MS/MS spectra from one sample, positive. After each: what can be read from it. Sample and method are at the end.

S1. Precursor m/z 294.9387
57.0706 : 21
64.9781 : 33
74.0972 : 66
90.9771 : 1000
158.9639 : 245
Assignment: Reads as inorganic or metal-containing ion. It comes off at 13.3 min.

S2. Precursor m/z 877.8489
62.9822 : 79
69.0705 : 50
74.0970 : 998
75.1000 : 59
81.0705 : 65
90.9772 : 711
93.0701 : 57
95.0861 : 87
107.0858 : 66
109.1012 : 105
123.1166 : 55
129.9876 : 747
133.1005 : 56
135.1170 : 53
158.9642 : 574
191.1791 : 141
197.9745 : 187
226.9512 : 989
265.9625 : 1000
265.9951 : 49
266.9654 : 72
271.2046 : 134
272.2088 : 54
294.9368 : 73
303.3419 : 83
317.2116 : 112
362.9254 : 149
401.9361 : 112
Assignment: Fragments with one fitting formula: 135.1170 C10H15+, 123.1166 C9H15+, 109.1012 C8H13+, 107.0858 C8H11+, 95.0861 C7H11+, 93.0701 C7H9+. No confident formula. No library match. It comes off at 13.3 min.

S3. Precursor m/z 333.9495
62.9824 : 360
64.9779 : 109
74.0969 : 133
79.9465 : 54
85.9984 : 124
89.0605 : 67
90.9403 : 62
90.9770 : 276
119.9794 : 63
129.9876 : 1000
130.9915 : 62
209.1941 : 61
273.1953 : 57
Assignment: Reads as inorganic or metal-containing ion. It comes off at 13.3 min.

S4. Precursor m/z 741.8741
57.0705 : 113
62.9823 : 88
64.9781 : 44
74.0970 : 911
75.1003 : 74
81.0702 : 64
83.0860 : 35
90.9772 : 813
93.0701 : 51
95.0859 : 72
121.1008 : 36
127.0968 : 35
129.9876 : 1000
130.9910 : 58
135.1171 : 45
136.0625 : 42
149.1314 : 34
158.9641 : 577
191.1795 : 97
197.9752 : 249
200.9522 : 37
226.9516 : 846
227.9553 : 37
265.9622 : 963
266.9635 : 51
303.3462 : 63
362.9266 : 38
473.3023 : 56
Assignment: Fragments with one fitting formula: 95.0859 C7H11+, 93.0701 C7H9+, 81.0702 C6H9+. No confident formula. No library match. It comes off at 13.3 min.

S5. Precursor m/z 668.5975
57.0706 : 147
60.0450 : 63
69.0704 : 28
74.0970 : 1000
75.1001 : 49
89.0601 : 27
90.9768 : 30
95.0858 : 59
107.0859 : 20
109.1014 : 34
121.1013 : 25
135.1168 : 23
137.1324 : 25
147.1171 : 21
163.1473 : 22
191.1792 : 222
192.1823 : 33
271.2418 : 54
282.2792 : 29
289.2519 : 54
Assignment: Tentative formulas, best first: C44H78NO3+ (68% of fragment height). Under C44H78NO3+: main product ions: 271.2418 C20H31+, 191.1792 C14H23+, 95.0858 C7H11+, 57.0706 C4H9+. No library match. It comes off at 13.3 min.

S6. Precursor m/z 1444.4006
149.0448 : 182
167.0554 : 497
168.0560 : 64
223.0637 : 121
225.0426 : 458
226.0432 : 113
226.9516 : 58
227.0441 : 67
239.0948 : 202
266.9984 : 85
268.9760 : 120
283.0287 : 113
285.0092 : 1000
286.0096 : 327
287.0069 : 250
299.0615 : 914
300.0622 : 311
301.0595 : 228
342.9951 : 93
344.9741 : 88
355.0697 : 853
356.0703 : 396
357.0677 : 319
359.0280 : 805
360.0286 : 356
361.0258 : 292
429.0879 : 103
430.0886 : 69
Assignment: Reads as siloxane background ion. It comes off at 13.4 min.

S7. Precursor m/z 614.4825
57.0704 : 88 (C4H9+)
60.0451 : 34
64.9779 : 33
69.0702 : 38
74.0969 : 245
81.0703 : 71 (C6H9+)
87.0445 : 40 (C4H7O2+)
89.0602 : 1000 (C4H9O2+)
90.0635 : 50
95.0859 : 95 (C7H11+)
107.0857 : 42 (C8H11+)
109.1015 : 79 (C8H13+)
121.1013 : 52
133.0860 : 559
135.1167 : 35
147.1171 : 48 (C11H15+)
149.1322 : 72 (C11H17+)
173.1324 : 55 (C13H17+)
177.1120 : 96 (C8H17O4+)
191.1793 : 207 (C14H23+)
192.1827 : 47
219.1509 : 120
245.2261 : 189 (C18H29+)
279.2110 : 34
303.3259 : 37
314.2842 : 142 (C22H36N+)
327.2315 : 89 (C22H31O2+)
329.2434 : 67
Assignment: Tentative composition C31H68NO10+. Class: Organooxygen compounds. This scan alone may not settle the call. It comes off at 13.4 min.

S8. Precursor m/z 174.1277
56.0500 : 15 (C3H6N+)
57.0341 : 21
57.0704 : 18 (C4H9+)
73.0288 : 68
81.0700 : 13 (C6H9+)
102.0916 : 24
104.0709 : 16
106.0654 : 15 (C7H8N+)
118.0653 : 79 (C8H8N+)
119.0857 : 13 (C9H11+)
128.0710 : 17
132.0808 : 239 (C9H10N+)
133.0843 : 19
135.0786 : 10
142.0449 : 13
144.0810 : 29 (C10H10N+)
145.0884 : 57 (C10H11N+•)
146.0803 : 12
148.0969 : 31
158.0957 : 24 (C11H12N+)
159.1038 : 70 (C11H13N+•)
174.1277 : 1000 (precursor)
Assignment: [M+H]+ of C12H15N, probably 2,2,4-Trimethyl-1,2-dihydroquinoline, CC1=CC(C)(C)Nc2ccccc21. Class: Quinolines and derivatives. It comes off at 13.4 min.
Possible structures for C12H15N [M+H]+ (probability): 73% 2,2,4-Trimethyl-1,2-dihydroquinoline, CC1=CC(C)(C)Nc2ccccc21 | 27% not listed

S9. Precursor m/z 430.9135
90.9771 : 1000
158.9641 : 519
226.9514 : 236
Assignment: Probably not a sample metabolite as such: salt cluster ion, C6H6O12Na7+. It comes off at 13.4 min.

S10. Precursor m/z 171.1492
55.0549 : 100 (C4H7+)
57.0338 : 51 (C3H5O+)
57.0704 : 100 (C4H9+)
62.9824 : 60
72.0450 : 929 (C3H6NO+)
73.0290 : 95
83.0860 : 255 (C6H11+)
89.0714 : 876 (C3H9N2O+)
102.0915 : 159 (C5H12NO+)
106.0653 : 76
118.0656 : 302
131.0730 : 67
131.0849 : 57
132.0810 : 1000
144.0808 : 131
145.0883 : 169
146.0802 : 49
146.0966 : 91
158.0965 : 74
159.1038 : 249
171.1490 : 799 (precursor)
Assignment: Ion C9H19N2O+, likely [M+H]+ of C9H18N2O; structure open. It comes off at 13.5 min.
Possible structures for C9H18N2O [M+H]+ (probability): 16% 3-Cyclohexyl-1,1-dimethylurea, CN(C)C(=O)NC1CCCCC1 | 84% not listed

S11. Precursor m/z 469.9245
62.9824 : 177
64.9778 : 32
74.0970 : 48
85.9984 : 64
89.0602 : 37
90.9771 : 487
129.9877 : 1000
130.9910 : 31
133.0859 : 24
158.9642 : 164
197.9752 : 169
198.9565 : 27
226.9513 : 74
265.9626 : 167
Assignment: Reads as inorganic or metal-containing ion. It comes off at 13.5 min.

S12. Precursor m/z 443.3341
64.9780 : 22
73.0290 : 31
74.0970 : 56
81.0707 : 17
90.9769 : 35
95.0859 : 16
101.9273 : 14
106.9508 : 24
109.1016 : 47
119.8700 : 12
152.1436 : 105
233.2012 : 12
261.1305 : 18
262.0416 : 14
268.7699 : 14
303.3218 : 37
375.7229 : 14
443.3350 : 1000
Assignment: Composition C23H48NaO6+; not identified further. Another ion of the same compound would help confirm this. It comes off at 13.5 min.

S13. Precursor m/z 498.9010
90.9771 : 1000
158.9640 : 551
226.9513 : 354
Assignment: Probably not a sample metabolite as such: salt cluster ion, C7H3O10F6Na6+. It comes off at 13.6 min.

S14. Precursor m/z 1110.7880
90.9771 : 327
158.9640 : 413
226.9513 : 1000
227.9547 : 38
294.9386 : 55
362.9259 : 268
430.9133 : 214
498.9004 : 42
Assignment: Probably not a sample metabolite as such: salt cluster ion, C16H12O28F6Na15+. It comes off at 13.6 min.

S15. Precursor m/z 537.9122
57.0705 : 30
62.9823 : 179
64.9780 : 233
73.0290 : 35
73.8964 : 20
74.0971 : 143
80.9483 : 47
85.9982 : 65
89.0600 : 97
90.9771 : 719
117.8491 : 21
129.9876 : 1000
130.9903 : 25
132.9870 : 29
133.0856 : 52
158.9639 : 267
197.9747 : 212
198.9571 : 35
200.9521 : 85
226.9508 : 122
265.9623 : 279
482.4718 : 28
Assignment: Reads as inorganic or metal-containing ion. It comes off at 13.6 min.

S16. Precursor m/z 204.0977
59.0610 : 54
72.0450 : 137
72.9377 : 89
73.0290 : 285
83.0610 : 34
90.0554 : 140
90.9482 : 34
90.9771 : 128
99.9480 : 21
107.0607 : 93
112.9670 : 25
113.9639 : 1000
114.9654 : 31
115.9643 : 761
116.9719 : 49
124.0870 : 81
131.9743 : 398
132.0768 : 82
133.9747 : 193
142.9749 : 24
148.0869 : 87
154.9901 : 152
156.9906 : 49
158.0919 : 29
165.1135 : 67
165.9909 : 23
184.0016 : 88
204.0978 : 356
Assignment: Tentative composition C7H14N3O4+. This scan alone may not settle the call. Some main peaks are unassigned, so the spectrum may be mixed. It comes off at 13.6 min.

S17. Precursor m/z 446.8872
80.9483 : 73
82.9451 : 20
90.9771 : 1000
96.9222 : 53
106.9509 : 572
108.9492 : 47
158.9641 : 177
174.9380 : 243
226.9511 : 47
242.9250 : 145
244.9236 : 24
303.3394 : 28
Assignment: Reads as inorganic or metal-containing ion. It comes off at 13.6 min.

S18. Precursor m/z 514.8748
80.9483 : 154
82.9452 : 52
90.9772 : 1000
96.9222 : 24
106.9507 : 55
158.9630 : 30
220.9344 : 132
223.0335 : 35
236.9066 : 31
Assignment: Reads as inorganic or metal-containing ion. It comes off at 13.6 min.

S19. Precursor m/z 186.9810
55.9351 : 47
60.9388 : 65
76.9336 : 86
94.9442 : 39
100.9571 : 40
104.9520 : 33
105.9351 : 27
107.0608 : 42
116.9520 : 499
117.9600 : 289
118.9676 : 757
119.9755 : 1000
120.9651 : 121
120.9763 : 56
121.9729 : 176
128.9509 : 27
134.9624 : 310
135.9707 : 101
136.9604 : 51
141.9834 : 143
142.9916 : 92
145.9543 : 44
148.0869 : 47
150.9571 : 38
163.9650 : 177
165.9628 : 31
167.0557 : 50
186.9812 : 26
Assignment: Reads as inorganic or metal-containing ion. It comes off at 13.6 min.

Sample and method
Source given for the study: environmental samples
Mass spectrometer: Q Exactive HF
Preparation in this study: Soil extracts analysed by LC-MS/MS on a Q Exactive HF in positive mode.
Sample metadata: setting: forest; method: positive mode LC-MS/MS, Q Exactive HF; material: forest soil
Data set: Tuebingen Forest Soil Meta-Metabolome
